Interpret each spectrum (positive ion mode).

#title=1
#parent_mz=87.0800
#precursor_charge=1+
[69.0895,0.46]
[57.1025,0.11]
[55.0537,1.00] [C4H7+]
END
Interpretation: Likely formula C5H10O ([M+H]+, ion C5H11O+). RT = 839 s.
Chance of each structure for C5H10O [M+H]+: Isovaleraldehyde, CC(C)CC=O, p=30% | 2-methylbutanal, CCC(C)C=O, p=6% | 3-Pentanone, CCC(=O)CC, p=5% | not listed, p=59%

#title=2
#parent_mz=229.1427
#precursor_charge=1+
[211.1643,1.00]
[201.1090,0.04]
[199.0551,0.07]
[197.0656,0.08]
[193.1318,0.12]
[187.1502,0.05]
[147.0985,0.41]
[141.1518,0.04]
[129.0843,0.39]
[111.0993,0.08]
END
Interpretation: Ion formula probably C12H21O4+. A better scan would help confirm this. Some main peaks are unassigned, so the spectrum may be mixed. RT = 840 s

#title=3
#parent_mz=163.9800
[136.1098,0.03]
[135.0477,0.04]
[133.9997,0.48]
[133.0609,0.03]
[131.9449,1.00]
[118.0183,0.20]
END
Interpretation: Likely inorganic or metal-containing ion. RT = 1100 s

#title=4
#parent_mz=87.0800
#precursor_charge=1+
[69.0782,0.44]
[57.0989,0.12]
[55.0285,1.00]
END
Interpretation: Composition C5H11O+; not identified further. A better scan would help confirm this. Some main peaks are unassigned, so the spectrum may be mixed. RT = 841 s

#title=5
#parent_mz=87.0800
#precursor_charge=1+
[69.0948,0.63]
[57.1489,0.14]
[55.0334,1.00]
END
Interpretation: Ion formula probably C5H11O+. A better scan would help confirm this. Some main peaks are unassigned, so the spectrum may be mixed. RT = 849 s

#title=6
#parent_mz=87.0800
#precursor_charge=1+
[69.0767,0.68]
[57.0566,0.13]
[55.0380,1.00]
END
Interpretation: Ion formula probably C5H11O+. A better scan would help confirm this. Some main peaks are unassigned, so the spectrum may be mixed. RT = 854 s

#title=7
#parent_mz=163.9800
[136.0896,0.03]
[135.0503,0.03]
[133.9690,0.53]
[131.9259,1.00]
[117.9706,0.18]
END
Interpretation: Likely inorganic or metal-containing ion. A better scan would help confirm this. RT = 1074 s

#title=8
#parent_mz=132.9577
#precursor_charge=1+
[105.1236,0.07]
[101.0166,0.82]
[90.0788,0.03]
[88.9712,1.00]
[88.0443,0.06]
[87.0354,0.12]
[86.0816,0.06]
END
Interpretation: Likely inorganic or metal-containing ion. A better scan would help confirm this. RT = 858 s

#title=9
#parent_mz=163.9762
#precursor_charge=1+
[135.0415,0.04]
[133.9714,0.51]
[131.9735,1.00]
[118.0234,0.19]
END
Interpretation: Likely inorganic or metal-containing ion. A better scan would help confirm this. RT = 1093 s

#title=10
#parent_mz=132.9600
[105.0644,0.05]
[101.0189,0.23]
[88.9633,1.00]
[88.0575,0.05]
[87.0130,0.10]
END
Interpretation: Likely inorganic or metal-containing ion. A better scan would help confirm this. RT = 1108 s

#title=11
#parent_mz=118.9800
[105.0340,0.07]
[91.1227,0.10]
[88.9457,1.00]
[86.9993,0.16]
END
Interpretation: Likely inorganic or metal-containing ion. A better scan would help confirm this. RT = 847 s

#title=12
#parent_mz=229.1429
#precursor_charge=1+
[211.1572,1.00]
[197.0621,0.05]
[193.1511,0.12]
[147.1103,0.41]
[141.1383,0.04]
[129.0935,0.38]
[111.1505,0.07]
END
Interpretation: Ion formula probably C12H21O4+. A better scan would help confirm this. Some main peaks are unassigned, so the spectrum may be mixed. RT = 1091 s

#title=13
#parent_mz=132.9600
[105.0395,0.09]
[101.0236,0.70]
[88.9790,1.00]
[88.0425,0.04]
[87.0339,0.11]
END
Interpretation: Likely inorganic or metal-containing ion. A better scan would help confirm this. RT = 886 s

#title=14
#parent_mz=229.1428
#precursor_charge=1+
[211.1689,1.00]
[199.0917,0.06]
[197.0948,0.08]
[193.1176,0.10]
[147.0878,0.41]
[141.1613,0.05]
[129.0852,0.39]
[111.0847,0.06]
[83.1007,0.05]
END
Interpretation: Ion formula probably C12H21O4+. A better scan would help confirm this. Some main peaks are unassigned, so the spectrum may be mixed. RT = 899 s

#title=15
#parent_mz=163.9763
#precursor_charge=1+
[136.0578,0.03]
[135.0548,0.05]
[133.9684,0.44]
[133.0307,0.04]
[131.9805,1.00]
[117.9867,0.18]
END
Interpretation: Likely inorganic or metal-containing ion. A better scan would help confirm this. RT = 983 s

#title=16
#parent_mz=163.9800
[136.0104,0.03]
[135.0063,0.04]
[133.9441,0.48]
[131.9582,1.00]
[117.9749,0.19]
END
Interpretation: Likely inorganic or metal-containing ion. RT = 1035 s

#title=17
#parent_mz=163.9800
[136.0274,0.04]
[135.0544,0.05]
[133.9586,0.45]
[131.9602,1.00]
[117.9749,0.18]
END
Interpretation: Likely inorganic or metal-containing ion. A better scan would help confirm this. RT = 993 s

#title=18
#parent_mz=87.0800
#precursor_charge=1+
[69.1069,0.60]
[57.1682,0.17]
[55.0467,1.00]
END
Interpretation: Ion formula probably C5H11O+. A better scan would help confirm this. Some main peaks are unassigned, so the spectrum may be mixed. RT = 848 s

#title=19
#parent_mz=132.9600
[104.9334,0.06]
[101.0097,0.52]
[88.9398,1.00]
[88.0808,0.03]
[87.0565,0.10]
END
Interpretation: Likely inorganic or metal-containing ion. A better scan would help confirm this. RT = 917 s

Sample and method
Source: Homo sapiens
Instrument: LTQ Orbitrap Velos (Thermo Scientific)
Preparation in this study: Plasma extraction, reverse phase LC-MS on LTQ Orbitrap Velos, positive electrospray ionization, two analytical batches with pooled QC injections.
Run details: material: maternal plasma
Title: MetaboLights MTBLS146 - GNPS Pregnancy-Induced Metabolic Phenotype Variations in Maternal Plasma
